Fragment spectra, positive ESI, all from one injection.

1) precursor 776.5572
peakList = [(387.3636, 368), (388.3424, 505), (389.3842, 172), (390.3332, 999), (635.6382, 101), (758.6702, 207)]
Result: Composition C45H79NO7P+; not identified further. A better scan would help confirm this. Observed at 55.7 min.

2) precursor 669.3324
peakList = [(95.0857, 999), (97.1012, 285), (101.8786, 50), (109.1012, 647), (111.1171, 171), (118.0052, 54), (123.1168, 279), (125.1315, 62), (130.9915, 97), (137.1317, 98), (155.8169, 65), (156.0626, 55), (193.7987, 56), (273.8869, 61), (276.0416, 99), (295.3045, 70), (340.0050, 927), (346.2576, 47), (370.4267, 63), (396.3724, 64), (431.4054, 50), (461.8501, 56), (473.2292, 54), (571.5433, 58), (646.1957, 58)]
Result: By mass alone: 123.1168 C9H15+, 111.1171 C8H15+, 109.1012 C8H13+, 97.1012 C7H13+, 95.0857 C7H11+. Observed at 56.0 min.

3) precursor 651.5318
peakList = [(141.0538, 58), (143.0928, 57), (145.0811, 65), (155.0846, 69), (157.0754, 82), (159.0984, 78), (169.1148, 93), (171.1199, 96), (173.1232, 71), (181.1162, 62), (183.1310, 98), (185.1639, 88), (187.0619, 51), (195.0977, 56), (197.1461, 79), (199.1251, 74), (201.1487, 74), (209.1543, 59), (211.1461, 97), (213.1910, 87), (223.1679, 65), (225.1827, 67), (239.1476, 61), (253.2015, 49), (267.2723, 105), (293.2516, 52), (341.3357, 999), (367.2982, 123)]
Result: Composition C43H71O4+; not identified further. A better scan would help confirm this. Observed at 56.0 min.

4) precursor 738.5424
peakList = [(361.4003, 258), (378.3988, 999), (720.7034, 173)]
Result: Composition C42H77NO7P+; not identified further. A better scan would help confirm this. Some main peaks are unassigned, so the spectrum may be mixed. Observed at 56.6 min.

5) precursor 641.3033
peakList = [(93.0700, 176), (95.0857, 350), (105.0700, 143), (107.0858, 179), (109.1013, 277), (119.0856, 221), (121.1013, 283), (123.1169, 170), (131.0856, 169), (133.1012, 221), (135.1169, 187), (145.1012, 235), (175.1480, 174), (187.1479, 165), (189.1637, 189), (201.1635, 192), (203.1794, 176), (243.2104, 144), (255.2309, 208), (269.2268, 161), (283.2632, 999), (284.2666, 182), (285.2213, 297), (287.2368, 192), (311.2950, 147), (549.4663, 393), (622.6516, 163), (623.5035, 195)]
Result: By mass alone: 145.1012 C11H13+, 133.1012 C10H13+, 121.1013 C9H13+, 109.1013 C8H13+, 95.0857 C7H11+. Observed at 56.8 min.

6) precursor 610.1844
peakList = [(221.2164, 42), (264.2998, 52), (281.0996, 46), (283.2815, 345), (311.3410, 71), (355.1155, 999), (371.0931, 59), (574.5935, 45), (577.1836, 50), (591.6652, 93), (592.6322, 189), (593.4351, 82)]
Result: Likely siloxane background ion. A better scan would help confirm this. (p = 0.93). Observed at 56.9 min.

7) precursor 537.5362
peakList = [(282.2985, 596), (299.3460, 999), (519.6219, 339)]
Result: Composition C34H69N2O2+; not identified further. A better scan would help confirm this. Some main peaks are unassigned, so the spectrum may be mixed. Observed at 56.9 min.

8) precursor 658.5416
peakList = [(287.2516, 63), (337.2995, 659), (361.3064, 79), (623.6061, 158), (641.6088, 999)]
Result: Composition C41H72NO5+; not identified further. A better scan would help confirm this. Some main peaks are unassigned, so the spectrum may be mixed. Observed at 56.9 min.

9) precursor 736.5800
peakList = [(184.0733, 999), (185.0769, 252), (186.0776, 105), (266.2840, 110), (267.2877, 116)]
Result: Peaks explained: 266.2840 C18H36N+, 184.0733 C5H15NO4P+. Tentatively the lipid PC O-32:0;O (C40H82NO8P, [M+H]+). (p = 0.82). Observed at 57.3 min.

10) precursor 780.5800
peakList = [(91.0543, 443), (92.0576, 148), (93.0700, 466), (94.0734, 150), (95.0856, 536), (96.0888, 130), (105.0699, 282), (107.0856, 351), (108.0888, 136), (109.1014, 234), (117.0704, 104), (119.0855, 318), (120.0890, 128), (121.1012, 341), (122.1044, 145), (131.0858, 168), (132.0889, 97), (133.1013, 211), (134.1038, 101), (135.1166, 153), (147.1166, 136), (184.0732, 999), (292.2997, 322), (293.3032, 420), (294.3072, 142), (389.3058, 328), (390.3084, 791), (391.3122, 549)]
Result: By mass alone: 121.1012 C9H13+, 107.0856 C8H11+, 95.0856 C7H11+, 93.0700 C7H9+, 91.0543 C7H7+. Often a marker: 91.0543 (benzyl or tropylium); isomers are possible. Observed at 57.4 min.

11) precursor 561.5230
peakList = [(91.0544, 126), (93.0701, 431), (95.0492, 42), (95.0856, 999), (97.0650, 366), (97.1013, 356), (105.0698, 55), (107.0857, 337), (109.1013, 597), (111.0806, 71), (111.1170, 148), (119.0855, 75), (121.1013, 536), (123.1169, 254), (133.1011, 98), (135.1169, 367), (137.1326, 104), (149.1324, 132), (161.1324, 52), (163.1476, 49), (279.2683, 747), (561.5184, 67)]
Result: Assigned ions: 279.2683 C19H35O+, 109.1013 C8H13+, 95.0856 C7H11+. Best ion formula, uncertain: C37H69O3+. (p = 0.87). Observed at 57.5 min.

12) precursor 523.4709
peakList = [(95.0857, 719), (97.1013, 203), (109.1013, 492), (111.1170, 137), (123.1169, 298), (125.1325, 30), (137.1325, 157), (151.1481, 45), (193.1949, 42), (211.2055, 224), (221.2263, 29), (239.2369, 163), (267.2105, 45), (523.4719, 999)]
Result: Main product ions: 211.2055 C14H27O+, 123.1169 C9H15+, 109.1013 C8H13+, 95.0857 C7H11+. Best ion formula, uncertain: C33H63O4+. Observed at 57.7 min.

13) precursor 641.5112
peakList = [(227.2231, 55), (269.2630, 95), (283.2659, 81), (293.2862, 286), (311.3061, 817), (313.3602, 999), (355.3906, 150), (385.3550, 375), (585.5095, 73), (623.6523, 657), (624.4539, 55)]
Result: Composition C41H69O5+; not identified further. A better scan would help confirm this. Some main peaks are unassigned, so the spectrum may be mixed. Observed at 58.0 min.

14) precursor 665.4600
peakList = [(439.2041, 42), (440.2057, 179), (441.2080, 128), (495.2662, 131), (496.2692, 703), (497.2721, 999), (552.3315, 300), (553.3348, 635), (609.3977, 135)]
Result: Mass differences fit C4H8 to 609.3977. Best ion formula, uncertain: C42H64O4P+. The selected precursor is its M+2 isotope peak. Observed at 58.2 min.

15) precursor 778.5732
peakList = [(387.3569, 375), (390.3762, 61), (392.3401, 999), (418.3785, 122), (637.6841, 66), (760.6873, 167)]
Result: Composition C45H81NO7P+; not identified further. A better scan would help confirm this. Observed at 58.2 min.

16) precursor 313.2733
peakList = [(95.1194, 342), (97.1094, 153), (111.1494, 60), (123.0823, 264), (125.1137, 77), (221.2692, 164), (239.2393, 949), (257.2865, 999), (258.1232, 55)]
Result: Composition C19H37O3+; not identified further. A better scan would help confirm this. Observed at 58.5 min.

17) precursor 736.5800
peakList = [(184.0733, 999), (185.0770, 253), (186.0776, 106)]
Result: Tentatively the lipid PC O-32:0;O (C40H82NO8P, [M+H]+). (p = 0.83). Observed at 58.6 min.

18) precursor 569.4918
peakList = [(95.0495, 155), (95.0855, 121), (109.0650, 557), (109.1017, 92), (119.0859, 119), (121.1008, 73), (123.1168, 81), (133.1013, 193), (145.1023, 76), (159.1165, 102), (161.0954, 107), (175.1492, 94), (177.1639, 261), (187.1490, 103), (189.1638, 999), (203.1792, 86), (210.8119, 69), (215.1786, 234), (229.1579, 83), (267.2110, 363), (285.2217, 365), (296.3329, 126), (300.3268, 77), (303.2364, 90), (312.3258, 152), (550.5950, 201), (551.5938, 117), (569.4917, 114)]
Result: By mass alone: 133.1013 C10H13+, 123.1168 C9H15+, 119.0859 C9H11+, 109.1017 C8H13+, 95.0855 C7H11+. Candidate ion formulas, none certain: C33H65N2O5+ (88% of fragment height). Observed at 58.7 min.

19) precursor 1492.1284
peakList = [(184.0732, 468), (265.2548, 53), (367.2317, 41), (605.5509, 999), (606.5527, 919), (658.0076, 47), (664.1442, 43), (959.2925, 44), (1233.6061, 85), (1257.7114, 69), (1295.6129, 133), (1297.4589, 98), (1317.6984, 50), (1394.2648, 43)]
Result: Best ion formula, uncertain: C82H161N2O16P2+. This ion alone may not settle the call. Some main peaks are unassigned, so the spectrum may be mixed. Observed at 58.7 min.

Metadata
Organism or sample type: Mus musculus; MERS coronavirus
MS platform: LTQ Orbitrap Velos
Preparation in this study: MPLEx chloroform/methanol extraction of lung homogenate; lipid (organic) phase analysed by LC-MS/MS on an LTQ Orbitrap Velos, positive mode, HSS T3 column.
Sample: dose: 5x10^4 pfu; time: day 2; treatment: icMERS-CoV MA1 infection, 5x10^4 pfu; material: lung; strain: C57BL/6J-hDPP4; method: lipidomics LC-MS/MS positive mode, LTQ Orbitrap Velos, HSS T3
Study: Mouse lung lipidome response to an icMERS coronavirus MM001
